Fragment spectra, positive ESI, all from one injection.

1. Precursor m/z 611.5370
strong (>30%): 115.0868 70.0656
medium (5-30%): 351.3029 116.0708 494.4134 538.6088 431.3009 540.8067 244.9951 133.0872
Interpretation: Likely formula C36H70N2O5 ([M+H]+, ion C36H71N2O5+). This scan alone may not settle the call. (p = 0.90). Elutes at 467 s.
Assigned peaks: 70.0656: C4H8N+; 115.0868: C5H11N2O+; 116.0708: C5H10NO2+

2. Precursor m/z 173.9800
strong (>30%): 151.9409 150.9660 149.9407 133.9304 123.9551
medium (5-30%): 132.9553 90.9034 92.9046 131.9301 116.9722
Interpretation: Likely inorganic or metal-containing ion. (p = 0.80). Elutes at 711 s.

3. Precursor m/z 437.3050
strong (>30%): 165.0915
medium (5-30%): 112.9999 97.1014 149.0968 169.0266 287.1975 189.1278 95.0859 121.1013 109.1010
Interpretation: Tentative composition C29H41O3+. (p = 0.76). Elutes at 469 s.
Assigned peaks: 95.0859: C7H11+; 97.1014: C7H13+; 109.1010: C8H13+; 121.1013: C9H13+; 149.0968: C10H13O+; 165.0915: C10H13O2+; 189.1278: C13H17O+

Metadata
Organism: Mus musculus
Acquired on: Q Exactive
Study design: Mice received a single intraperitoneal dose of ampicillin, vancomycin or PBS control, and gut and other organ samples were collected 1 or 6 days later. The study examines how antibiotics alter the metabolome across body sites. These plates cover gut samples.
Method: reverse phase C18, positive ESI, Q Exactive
Extract: methanol-water (1:1)
Dataset: ABX 3D Mouse Plates 1-16
Repository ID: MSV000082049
